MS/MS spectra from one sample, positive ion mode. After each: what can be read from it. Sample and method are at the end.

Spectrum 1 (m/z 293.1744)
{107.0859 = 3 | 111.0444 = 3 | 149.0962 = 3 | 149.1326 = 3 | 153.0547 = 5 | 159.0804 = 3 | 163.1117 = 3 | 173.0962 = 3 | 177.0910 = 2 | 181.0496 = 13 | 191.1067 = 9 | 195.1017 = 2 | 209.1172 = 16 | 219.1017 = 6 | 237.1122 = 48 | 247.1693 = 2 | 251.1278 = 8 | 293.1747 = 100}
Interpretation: Likely formula C17H24O4 ([M+H]+, ion C17H25O4+). Elutes at 625 s.

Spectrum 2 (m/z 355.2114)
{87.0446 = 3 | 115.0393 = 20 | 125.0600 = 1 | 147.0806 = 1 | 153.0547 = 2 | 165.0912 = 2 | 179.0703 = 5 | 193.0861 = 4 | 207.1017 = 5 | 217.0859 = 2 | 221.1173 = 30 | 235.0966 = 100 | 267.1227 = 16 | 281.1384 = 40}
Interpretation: Best ion formula, uncertain: C19H31O6+. A better scan would help confirm this. Elutes at 616 s.

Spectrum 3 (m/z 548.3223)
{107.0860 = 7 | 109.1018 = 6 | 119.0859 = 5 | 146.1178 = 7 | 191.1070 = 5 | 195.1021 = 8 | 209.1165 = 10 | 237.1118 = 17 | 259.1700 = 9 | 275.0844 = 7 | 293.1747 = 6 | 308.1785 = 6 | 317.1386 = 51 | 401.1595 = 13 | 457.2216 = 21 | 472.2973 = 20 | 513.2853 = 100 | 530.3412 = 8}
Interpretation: Main product ions: 513.2853 C30H41O7+, 317.1386 C18H21O5+, 259.1700 C17H23O2+, 195.1021 C11H15O3+. Best ion formula, uncertain: C30H46NO8+. Elutes at 611 s.

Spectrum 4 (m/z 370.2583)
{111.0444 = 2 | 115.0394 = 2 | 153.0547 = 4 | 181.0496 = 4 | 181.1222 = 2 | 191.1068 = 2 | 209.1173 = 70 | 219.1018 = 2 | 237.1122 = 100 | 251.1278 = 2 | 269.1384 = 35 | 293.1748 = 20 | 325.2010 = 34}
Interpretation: Fragment formulas: 269.1384 C14H21O5+, 209.1173 C12H17O3+. Best ion formula, uncertain: C20H36NO5+. Elutes at 605 s.

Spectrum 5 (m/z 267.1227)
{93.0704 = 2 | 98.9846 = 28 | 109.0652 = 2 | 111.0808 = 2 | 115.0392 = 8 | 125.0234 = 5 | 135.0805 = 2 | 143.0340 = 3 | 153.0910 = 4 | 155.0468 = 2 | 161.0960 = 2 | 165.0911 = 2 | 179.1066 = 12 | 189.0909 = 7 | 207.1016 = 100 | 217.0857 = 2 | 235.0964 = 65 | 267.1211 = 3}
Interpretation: Likely formula C14H18O5 ([M+H]+, ion C14H19O5+). Elutes at 614 s.

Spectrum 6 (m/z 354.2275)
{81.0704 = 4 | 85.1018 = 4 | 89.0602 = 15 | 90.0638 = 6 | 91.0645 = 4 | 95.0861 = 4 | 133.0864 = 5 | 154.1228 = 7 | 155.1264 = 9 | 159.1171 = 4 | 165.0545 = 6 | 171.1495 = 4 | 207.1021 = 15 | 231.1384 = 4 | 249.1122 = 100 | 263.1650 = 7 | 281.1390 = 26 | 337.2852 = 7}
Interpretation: Peaks explained: 281.1390 C15H21O5+, 207.1021 C12H15O3+, 154.1228 C9H16NO+. Best ion formula, uncertain: C19H32NO5+. Some main peaks are unassigned, so the spectrum may be mixed. Elutes at 620 s.

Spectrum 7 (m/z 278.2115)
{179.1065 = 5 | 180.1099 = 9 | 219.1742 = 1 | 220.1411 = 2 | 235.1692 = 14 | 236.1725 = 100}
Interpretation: Best ion formula, uncertain: C17H28NO2+. A better scan would help confirm this. Elutes at 624 s.

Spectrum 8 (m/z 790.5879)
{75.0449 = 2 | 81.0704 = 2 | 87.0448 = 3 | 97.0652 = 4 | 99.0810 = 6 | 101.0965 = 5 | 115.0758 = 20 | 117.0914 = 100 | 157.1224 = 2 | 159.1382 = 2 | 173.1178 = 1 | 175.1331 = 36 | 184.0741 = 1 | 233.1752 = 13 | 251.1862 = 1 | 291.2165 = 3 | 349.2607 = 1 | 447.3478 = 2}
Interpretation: Likely CC(O)COC(C)COC(C)COC(C)COC(C)COC(C)COC(C)COC(C)COC(C)COC(C)COC(C)COC(C)COC(C)CO (C39H80O14, [M+NH4]+). Class: Organooxygen compounds. Elutes at 606 s.
Structure candidates for C39H80O14 [M+NH4]+, most likely first: CC(O)COC(C)COC(C)COC(C)COC(C)COC(C)COC(C)COC(C)COC(C)COC(C)COC(C)COC(C)COC(C)CO 76% | not listed 24%

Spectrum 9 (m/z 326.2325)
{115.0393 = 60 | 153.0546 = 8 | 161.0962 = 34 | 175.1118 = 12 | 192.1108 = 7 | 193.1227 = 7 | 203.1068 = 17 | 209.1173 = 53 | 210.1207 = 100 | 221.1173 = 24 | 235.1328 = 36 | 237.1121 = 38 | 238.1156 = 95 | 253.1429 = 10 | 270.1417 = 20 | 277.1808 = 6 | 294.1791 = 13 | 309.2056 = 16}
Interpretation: Best ion formula, uncertain: C18H32NO4+. Some main peaks are unassigned, so the spectrum may be mixed. Elutes at 612 s.

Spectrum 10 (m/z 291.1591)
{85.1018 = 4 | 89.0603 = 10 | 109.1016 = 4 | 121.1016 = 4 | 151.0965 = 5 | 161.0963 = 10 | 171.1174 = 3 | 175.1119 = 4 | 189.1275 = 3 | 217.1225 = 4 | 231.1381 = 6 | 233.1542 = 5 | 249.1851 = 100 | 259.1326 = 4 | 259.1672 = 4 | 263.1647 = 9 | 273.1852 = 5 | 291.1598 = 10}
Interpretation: The ion is C17H23O4+. Some main peaks are unassigned, so the spectrum may be mixed. Elutes at 610 s.

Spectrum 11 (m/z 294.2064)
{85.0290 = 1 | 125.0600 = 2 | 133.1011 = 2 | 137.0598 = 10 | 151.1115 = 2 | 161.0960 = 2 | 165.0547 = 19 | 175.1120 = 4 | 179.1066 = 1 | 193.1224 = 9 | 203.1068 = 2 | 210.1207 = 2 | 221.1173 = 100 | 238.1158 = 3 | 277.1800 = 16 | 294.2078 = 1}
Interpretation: Likely formula C17H24O3 ([M+NH4]+, ion C17H28NO3+). Elutes at 612 s.

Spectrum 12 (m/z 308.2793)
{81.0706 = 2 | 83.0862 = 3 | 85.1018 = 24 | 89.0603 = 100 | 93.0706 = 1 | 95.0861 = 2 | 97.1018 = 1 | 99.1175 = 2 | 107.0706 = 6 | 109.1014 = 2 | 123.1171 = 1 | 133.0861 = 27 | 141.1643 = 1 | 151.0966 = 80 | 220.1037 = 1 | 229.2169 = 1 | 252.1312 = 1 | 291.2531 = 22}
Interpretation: Fragments: 291.2531 C16H35O4+, 151.0966 C6H15O4+, 107.0706 C4H11O3+, 85.1018 C6H13+. [M+NH4]+ of C16H34O4; a weak lead is 2-[2-(2-decoxyethoxy)ethoxy]ethanol, CCCCCCCCCCOCCOCCOCCO or something close to it. Elutes at 622 s.
Structure candidates for C16H34O4 [M+NH4]+, most likely first: 2-[2-(2-decoxyethoxy)ethoxy]ethanol, CCCCCCCCCCOCCOCCOCCO 56% | 2-[2-[2-(8-methylnonoxy)ethoxy]ethoxy]ethanol, CC(C)CCCCCCCOCCOCCOCCO 11% | not listed 33%

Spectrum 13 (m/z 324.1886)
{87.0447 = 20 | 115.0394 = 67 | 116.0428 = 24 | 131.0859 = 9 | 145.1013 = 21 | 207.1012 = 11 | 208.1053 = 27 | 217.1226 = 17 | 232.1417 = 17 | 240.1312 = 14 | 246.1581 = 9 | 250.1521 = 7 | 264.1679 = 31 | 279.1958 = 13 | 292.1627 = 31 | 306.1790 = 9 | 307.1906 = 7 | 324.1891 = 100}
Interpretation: Best ion formula, uncertain: C18H27O5+. The selected precursor is its M+1 isotope peak. Elutes at 607 s.

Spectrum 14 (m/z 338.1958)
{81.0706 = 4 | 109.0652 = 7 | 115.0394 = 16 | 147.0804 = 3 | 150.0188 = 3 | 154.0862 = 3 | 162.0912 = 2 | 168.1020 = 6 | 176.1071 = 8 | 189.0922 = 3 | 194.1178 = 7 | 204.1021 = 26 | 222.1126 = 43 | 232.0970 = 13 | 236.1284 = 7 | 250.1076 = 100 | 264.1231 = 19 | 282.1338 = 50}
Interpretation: Likely formula C18H27NO5 ([M+H]+, ion C18H28NO5+). Elutes at 605 s.

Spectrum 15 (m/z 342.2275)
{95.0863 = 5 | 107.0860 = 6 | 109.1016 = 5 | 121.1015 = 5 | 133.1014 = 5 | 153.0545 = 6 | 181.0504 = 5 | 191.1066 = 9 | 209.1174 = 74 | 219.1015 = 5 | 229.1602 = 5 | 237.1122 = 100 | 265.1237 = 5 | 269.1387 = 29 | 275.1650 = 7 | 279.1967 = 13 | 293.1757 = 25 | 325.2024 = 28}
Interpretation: Likely formula C18H28O5 ([M+NH4]+, ion C18H32NO5+). Elutes at 606 s.

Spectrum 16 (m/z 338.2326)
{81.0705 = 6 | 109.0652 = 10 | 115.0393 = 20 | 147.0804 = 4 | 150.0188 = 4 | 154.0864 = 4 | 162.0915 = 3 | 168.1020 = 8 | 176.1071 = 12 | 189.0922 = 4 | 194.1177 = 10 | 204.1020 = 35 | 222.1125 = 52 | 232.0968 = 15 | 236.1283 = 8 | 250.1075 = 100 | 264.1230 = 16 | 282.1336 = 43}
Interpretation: Best ion formula, uncertain: C19H32NO4+. The call may need more than this one scan. Some main peaks are unassigned, so the spectrum may be mixed. Elutes at 604 s.

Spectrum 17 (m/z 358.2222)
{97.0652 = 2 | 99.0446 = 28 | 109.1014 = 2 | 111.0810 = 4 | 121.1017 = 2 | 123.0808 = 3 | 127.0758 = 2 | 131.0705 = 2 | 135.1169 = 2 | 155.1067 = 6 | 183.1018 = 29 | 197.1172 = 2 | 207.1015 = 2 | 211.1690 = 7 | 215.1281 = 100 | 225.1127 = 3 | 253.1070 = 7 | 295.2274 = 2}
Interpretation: Likely formula C18H28O6 ([M+NH4]+, ion C18H32NO6+). A better scan would help confirm this. Elutes at 607 s.

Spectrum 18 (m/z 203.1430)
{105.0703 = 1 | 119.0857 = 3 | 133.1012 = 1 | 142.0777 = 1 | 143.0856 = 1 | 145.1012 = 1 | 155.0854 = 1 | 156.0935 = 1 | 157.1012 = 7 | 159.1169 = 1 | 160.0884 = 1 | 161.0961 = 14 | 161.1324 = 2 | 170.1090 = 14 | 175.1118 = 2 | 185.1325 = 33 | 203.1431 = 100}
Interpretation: Likely formula C14H18O ([M+H]+, ion C14H19O+). Elutes at 622 s.

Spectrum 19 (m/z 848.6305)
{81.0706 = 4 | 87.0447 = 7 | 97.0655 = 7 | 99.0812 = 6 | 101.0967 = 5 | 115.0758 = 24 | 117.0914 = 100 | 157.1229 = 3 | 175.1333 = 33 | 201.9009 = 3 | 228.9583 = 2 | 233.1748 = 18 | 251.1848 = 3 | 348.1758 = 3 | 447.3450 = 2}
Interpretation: Likely CC(O)COC(C)COC(C)COC(C)COC(C)COC(C)COC(C)COC(C)COC(C)COC(C)COC(C)COC(C)COC(C)COC(C)CO (C42H86O15, [M+NH4]+). Elutes at 619 s.
Structure candidates for C42H86O15 [M+NH4]+, most likely first: CC(O)COC(C)COC(C)COC(C)COC(C)COC(C)COC(C)COC(C)COC(C)COC(C)COC(C)COC(C)COC(C)COC(C)CO 78% | not listed 22%

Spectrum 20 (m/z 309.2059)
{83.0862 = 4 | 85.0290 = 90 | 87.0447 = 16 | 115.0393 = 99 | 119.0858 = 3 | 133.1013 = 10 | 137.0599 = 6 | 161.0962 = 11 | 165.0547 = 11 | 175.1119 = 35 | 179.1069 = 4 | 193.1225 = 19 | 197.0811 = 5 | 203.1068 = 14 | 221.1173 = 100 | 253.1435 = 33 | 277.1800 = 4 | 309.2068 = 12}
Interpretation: Fragment formulas: 221.1173 C13H17O3+, 115.0393 C5H7O3+. Likely formula C18H28O4 ([M+H]+, ion C18H29O4+). Elutes at 618 s.

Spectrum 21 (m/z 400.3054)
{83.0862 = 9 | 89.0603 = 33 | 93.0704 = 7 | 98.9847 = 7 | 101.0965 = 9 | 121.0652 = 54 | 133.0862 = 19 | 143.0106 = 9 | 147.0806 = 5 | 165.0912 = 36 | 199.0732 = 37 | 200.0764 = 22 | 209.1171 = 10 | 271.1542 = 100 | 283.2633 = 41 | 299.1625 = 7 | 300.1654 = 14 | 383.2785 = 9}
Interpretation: [M+NH4]+ of C22H38O5; a weak lead is Triton X-45(n=4), CC(C)(C)CC(C)(C)c1ccc(OCCOCCOCCOCCO)cc1 or something close to it. Elutes at 625 s.
Structure candidates for C22H38O5 [M+NH4]+, most likely first: Triton X-45(n=4), CC(C)(C)CC(C)(C)c1ccc(OCCOCCOCCOCCO)cc1 33% | not listed 67%

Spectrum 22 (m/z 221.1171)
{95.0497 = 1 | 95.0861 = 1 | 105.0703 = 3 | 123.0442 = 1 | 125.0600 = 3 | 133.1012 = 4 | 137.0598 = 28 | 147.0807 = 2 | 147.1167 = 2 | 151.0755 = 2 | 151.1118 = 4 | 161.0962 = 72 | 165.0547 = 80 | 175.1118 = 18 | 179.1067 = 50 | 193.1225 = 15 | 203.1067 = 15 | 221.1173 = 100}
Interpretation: Fragments: 179.1067 C11H15O2+, 165.0547 C9H9O3+, 161.0962 C11H13O+. Likely formula C13H16O3 ([M+H]+, ion C13H17O3+). Elutes at 623 s.
Structure candidates for C13H16O3 [M+H]+, most likely first: CC(=O)C=CC12OC1(C)C=CC(=O)C2(C)C 29% | 7-tert-butyl-1-oxaspiro[4.5]deca-6,9-diene-2,8-dione, CC(C)(C)C1=CC2(C=CC1=O)CCC(=O)O2 5% | not listed 66%

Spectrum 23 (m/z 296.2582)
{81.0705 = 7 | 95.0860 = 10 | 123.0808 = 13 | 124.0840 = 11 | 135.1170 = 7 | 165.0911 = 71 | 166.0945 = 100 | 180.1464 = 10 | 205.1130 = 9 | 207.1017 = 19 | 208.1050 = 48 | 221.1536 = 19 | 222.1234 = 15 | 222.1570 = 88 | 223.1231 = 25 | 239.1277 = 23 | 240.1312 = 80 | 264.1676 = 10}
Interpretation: Best ion formula, uncertain: C18H34NO2+. Some main peaks are unassigned, so the spectrum may be mixed. Elutes at 622 s.

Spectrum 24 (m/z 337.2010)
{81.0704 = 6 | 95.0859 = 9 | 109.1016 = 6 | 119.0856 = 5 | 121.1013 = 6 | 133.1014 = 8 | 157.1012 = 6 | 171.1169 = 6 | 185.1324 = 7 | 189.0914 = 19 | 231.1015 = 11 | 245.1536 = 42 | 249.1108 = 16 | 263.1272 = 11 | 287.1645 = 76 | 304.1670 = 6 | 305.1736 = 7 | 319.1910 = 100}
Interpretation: Main product ions: 319.1910 C19H27O4+, 287.1645 C18H23O3+, 245.1536 C16H21O2+. Likely formula C19H28O5 ([M+H]+, ion C19H29O5+). Elutes at 613 s.

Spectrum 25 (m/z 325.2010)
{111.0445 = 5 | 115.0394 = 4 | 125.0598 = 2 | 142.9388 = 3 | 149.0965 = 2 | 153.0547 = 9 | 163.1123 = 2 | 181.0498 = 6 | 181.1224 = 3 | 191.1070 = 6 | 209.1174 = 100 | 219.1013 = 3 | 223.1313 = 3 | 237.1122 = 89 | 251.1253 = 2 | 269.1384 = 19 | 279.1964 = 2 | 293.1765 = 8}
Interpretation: Main product ions: 237.1122 C13H17O4+, 209.1174 C12H17O3+. Likely formula C18H28O5 ([M+H]+, ion C18H29O5+). Elutes at 620 s.

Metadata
Source given for the study: environmental samples
Mass spectrometer: Q Exactive
Preparation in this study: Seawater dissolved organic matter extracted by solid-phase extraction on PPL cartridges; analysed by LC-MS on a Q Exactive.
Extract: solid-phase extraction, PPL cartridge
Setting: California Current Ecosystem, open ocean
Material: seawater dissolved organic matter
Data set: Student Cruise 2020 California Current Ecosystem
Keywords: DOM, Ocean, CCE
